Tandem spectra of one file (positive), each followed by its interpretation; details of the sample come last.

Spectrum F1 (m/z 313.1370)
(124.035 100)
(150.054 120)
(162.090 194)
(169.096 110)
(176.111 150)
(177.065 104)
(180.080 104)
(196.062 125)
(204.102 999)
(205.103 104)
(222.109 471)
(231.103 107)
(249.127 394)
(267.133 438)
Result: Ranked ion formulas (unconfirmed): C14H21N2O6+ 0.25. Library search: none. Retention time: 81 s.

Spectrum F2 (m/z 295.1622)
(103.054 260) <C8H7+>
(119.047 193)
(120.078 787)
(121.071 153)
(131.047 162) <C9H7O+>
(136.073 999)
(137.076 134)
(156.086 106)
(166.084 127)
(186.089 142) <C12H12NO+>
(231.117 163)
(232.105 138)
(263.110 100)
(293.144 111)
Result: [M+H]+ of C15H22N2O4; probably H-Tyr-Leu-OH, CC(C)CC(NC(=O)C(N)Cc1ccc(O)cc1)C(=O)O or a near isomer. A better scan would help confirm this. Confidence 0.84. Retention time: 98 s.
Structure candidates for C15H22N2O4 [M+H]+, most likely first: H-Tyr-Leu-OH, CC(C)CC(NC(=O)C(N)Cc1ccc(O)cc1)C(=O)O, p=0.33 | H-Tyr-Ile-OH, CCC(C)C(NC(=O)C(N)Cc1ccc(O)cc1)C(=O)O, p=0.08 | none of these, p=0.59

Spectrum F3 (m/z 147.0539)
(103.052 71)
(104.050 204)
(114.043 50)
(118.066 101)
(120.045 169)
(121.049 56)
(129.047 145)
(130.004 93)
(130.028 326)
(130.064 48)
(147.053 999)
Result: Ion formula probably C8H7N2O+. A better scan would help confirm this. Retention time: 93 s.

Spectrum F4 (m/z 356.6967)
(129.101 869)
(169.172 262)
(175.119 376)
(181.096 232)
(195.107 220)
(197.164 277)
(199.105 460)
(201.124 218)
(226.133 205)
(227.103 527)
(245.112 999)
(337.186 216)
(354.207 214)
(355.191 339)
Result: Formula: undetermined. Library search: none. Retention time: 164 s.

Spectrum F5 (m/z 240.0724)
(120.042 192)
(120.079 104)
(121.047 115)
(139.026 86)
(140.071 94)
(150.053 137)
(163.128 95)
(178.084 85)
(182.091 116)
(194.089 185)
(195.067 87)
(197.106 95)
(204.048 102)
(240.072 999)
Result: Ion formula probably C11H11N3NaO2+. This ion alone may not settle the call. Retention time: 73 s.

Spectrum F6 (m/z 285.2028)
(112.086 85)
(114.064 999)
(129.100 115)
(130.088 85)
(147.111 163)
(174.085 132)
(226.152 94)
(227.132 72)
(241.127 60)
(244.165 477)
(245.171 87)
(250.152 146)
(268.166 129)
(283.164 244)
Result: Small ions: 114.064 C4H8N3O+. Formula: undetermined. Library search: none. Retention time: 161 s.

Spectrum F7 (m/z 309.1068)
(120.041 999)
(120.081 112) <C8H10N+>
(129.101 118) <C6H13N2O+>
(157.097 123) <C7H13N2O2+>
(162.056 605)
(163.052 93) <C13H7+>
(164.053 129) <C5H10NO5+>
(231.104 97)
(249.114 133)
(261.133 139)
(274.095 111)
(279.018 180)
(297.029 112)
(307.143 112)
Result: Tentatively 2-[(4-acetamidobenzoyl)amino]pentanedioic acid, CC(=O)Nc1ccc(C(=O)NC(CCC(=O)O)C(=O)O)cc1 (C14H16N2O6, [M+H]+). A better scan would help confirm this. Confidence 0.63. Retention time: 130 s.
Structure candidates for C14H16N2O6 [M+H]+, most likely first: 2-[(4-acetamidobenzoyl)amino]pentanedioic acid, CC(=O)Nc1ccc(C(=O)NC(CCC(=O)O)C(=O)O)cc1, p=0.63 | none of these, p=0.37

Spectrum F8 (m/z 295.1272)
(119.048 334) <C8H7O+>
(120.035 131)
(120.079 815) <C8H10N+>
(121.084 119)
(131.051 138)
(136.074 999) <C8H10NO+>
(137.076 226)
(153.042 130)
(162.050 120)
(166.089 211)
(182.012 104)
(186.092 308) <C12H12NO+>
(231.106 235)
(232.119 158)
Result: Ion formula probably C14H19N2O5+. Confidence 0.66. Retention time: 96 s.
Structure candidates for C14H18N2O5 [M+H]+, most likely first: Glutamylphenylalanine, NC(CCC(=O)NC(Cc1ccccc1)C(=O)O)C(=O)O, p=0.28 | none of these, p=0.72

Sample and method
Source given for the study: animalia
Mass spectrometer: maXis
Preparation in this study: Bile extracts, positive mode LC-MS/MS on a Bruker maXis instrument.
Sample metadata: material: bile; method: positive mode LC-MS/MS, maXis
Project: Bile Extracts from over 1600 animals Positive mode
Tags: Bile Acids, Animals, Bile Salts
Repository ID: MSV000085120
